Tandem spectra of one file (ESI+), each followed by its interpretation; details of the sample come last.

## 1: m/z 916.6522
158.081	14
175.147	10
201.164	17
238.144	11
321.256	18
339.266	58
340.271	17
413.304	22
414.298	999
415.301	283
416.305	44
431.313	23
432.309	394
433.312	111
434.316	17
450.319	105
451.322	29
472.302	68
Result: Tentative composition C52H90N3O10+. Another ion of the same compound would help confirm this. Observed at 5.0 min.
Annotated peaks: 339.266: C24H35O+

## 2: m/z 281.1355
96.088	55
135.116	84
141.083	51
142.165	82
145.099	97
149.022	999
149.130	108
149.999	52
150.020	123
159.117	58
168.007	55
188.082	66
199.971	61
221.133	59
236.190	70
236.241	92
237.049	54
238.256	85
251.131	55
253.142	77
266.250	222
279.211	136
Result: Tentative composition C15H21O5+. A better scan would help confirm this. Observed at 4.8 min.
Annotated peaks: 253.142: C14H21O4+ | 159.117: C12H15+ | 149.022: C8H5O3+ | 135.116: C10H15+

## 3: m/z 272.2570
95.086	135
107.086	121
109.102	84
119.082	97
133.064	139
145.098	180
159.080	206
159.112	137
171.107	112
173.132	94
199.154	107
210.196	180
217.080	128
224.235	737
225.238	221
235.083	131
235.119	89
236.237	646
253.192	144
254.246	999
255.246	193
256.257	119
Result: C16H34NO2+; most likely C16H33NO2 as [M+H]+. No structure assigned. Much of the strong signal is not assigned to this ion. Observed at 5.0 min.

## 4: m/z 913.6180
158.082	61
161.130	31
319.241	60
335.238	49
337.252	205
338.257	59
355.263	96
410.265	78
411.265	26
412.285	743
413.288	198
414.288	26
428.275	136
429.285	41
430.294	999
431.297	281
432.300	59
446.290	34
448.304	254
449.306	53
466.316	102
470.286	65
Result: [M+H]+ of C52H84N2O11; best candidate, uncertain: CC(CCC(=O)NCC(=O)OC1CCC2(C)C(C1)CC(O)C1C2CC(O)C2(C)C(C(C)CCC(=O)NCC(=O)O)CCC12)C1CCC2C3C(O)CC4CC(O)CCC4(C)C3CC(O)C12C. Observed at 4.5 min.
Annotated peaks: 466.316: C26H44NO6+ | 448.304: C26H42NO5+ | 430.294: C26H40NO4+ | 412.285: C26H38NO3+ | 355.263: C24H35O2+ | 337.252: C24H33O+ | 335.238: C24H31O+ | 319.241: C24H31+
Structure candidates for C52H84N2O11 [M+H]+, most likely first: CC(CCC(=O)NCC(=O)OC1CCC2(C)C(C1)CC(O)C1C2CC(O)C2(C)C(C(C)CCC(=O)NCC(=O)O)CCC12)C1CCC2C3C(O)CC4CC(O)CCC4(C)C3CC(O)C12C: 0.51 | none of these: 0.49

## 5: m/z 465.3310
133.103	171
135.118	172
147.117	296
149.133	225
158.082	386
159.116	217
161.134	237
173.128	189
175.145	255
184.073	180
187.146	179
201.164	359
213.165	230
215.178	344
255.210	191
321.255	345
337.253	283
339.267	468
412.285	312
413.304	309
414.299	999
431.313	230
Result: Tentative composition C26H45N2O5+. A better scan would help confirm this. Observed at 5.1 min.
Annotated peaks: 412.285: C26H38NO3+ | 339.267: C24H35O+ | 337.253: C24H33O+ | 255.210: C19H27+ | 215.178: C16H23+ | 201.164: C15H21+ | 173.128: C8H17N2O2+ | 159.116: C12H15+ | 158.082: C7H12NO3+ | 149.133: C11H17+ | 147.117: C11H15+

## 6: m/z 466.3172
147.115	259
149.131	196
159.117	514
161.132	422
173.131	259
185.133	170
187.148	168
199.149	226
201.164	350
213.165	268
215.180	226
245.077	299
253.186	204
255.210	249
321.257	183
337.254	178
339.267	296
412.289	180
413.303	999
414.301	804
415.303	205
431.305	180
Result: Ion formula C26H44NO6+; adduct and structure open. Likely class: Steroids and steroid derivatives. Observed at 5.0 min.
Annotated peaks: 339.267: C24H35O+ | 337.254: C24H33O+ | 321.257: C24H33+ | 255.210: C19H27+ | 215.180: C16H23+ | 213.165: C16H21+ | 201.164: C15H21+ | 199.149: C15H19+ | 187.148: C14H19+ | 185.133: C14H17+ | 173.131: C13H17+ | 161.132: C12H17+ | 159.117: C12H15+ | 149.131: C11H17+ | 147.115: C11H15+

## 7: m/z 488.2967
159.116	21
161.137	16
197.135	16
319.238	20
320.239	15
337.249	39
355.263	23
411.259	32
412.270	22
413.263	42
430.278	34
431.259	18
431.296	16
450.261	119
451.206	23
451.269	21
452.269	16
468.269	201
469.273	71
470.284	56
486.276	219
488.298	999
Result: Tentative composition C26H43NNaO6+. A better scan would help confirm this. Observed at 4.5 min.

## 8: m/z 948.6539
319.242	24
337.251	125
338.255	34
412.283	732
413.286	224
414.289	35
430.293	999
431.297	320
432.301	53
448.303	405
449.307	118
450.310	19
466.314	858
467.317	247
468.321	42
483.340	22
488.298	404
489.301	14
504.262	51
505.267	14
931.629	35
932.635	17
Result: Tentative composition C52H90N3O12+. Another ion of the same compound would help confirm this. Observed at 4.6 min.
Annotated peaks: 337.251: C24H33O+

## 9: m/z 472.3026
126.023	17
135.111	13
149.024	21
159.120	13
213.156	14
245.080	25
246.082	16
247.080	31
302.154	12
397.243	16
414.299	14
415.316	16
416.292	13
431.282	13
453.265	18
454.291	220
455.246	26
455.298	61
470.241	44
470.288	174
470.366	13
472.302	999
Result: Ion formula C26H43NNaO5+; adduct and structure open. A better scan would help confirm this. Observed at 4.9 min.
Annotated peaks: 472.302: C26H43NNaO5+ (precursor) | 454.291: C26H41NNaO4+ | 431.282: C26H39O5+ | 245.080: C14H13O4+ | 149.024: C8H5O3+
Structure candidates for C26H43NO5 [M+Na]+, most likely first: glycodeoxycholic acid, CC(CCC(=O)NCC(=O)O)C1CCC2C3CCC4CC(O)CCC4(C)C3CC(O)C12C: 0.10 | Glycohyodeoxycholic acid, CC(CCC(=O)NCC(=O)O)C1CCC2C3CC(O)C4CC(O)CCC4(C)C3CCC12C: 0.04 | none of these: 0.86

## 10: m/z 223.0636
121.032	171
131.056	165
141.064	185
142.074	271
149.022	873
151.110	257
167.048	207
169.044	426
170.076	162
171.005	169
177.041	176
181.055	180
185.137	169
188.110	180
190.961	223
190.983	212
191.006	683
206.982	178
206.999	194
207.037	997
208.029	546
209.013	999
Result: Reads as siloxane background ion. A better scan would help confirm this. Observed at 4.7 min.

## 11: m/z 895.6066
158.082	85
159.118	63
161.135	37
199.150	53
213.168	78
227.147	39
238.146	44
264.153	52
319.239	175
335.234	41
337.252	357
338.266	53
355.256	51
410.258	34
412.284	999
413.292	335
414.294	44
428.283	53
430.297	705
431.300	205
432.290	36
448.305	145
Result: Tentative composition C52H83N2O10+. Another ion of the same compound would help confirm this. Observed at 4.5 min.
Annotated peaks: 448.305: C26H42NO5+ | 428.283: C19H42NO9+ | 413.292: C29H37N2+ | 412.284: C26H38NO3+ | 355.256: C19H35N2O4+ | 338.266: C20H36NO3+ | 337.252: C24H33O+ | 158.082: C7H12NO3+

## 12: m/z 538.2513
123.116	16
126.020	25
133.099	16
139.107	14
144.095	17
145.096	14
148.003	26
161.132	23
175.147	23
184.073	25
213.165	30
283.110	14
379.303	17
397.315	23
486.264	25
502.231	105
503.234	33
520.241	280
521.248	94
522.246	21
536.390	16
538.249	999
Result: Neutral losses: H2O to 520.241, 2 H2O to 502.231. By mass alone: 161.132 C12H17+, 145.096 C6H13N2O2+. Formula: undetermined. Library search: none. Observed at 4.8 min.

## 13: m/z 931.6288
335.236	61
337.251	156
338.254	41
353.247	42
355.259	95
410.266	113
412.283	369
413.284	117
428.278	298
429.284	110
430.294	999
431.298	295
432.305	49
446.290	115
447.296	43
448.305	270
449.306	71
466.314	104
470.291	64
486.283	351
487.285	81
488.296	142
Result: Tentative composition C52H87N2O12+. A better scan would help confirm this. Observed at 4.5 min.
Annotated peaks: 486.283: C28H40NO6+ | 466.314: C26H44NO6+ | 448.305: C26H42NO5+ | 446.290: C26H40NO5+ | 430.294: C26H40NO4+ | 428.278: C26H38NO4+ | 412.283: C26H38NO3+ | 410.266: C26H36NO3+ | 353.247: C24H33O2+ | 337.251: C24H33O+ | 335.236: C24H31O+

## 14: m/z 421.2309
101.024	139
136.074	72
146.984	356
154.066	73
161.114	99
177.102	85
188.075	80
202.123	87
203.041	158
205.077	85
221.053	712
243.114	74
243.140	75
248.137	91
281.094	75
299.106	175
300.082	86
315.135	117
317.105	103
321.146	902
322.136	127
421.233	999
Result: Ion formula C18H39NaO7P+; adduct and structure open. Observed at 4.8 min.

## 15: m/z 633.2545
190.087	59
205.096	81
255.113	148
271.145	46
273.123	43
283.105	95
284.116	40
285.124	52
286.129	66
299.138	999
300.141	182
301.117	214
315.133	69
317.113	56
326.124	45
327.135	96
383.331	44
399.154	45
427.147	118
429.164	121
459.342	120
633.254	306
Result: Tentative composition C33H37N4O9+. Observed at 4.9 min.
Annotated peaks: 633.254: C33H37N4O9+ (precursor) | 399.154: C21H23N2O6+ | 326.124: C15H20NO7+ | 317.113: C16H17N2O5+ | 315.133: C17H19N2O4+ | 301.117: C16H17N2O4+ | 299.138: C17H19N2O3+ | 286.129: C13H20NO6+ | 273.123: C15H17N2O3+ | 271.145: C16H19N2O2+ | 255.113: C15H15N2O2+ | 205.096: C11H13N2O2+ | 190.087: C11H12NO2+

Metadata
Source given for the study: animalia
Acquired on: maXis
Preparation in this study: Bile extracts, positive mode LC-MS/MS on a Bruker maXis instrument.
Material: bile
Method: positive mode LC-MS/MS, maXis
Study: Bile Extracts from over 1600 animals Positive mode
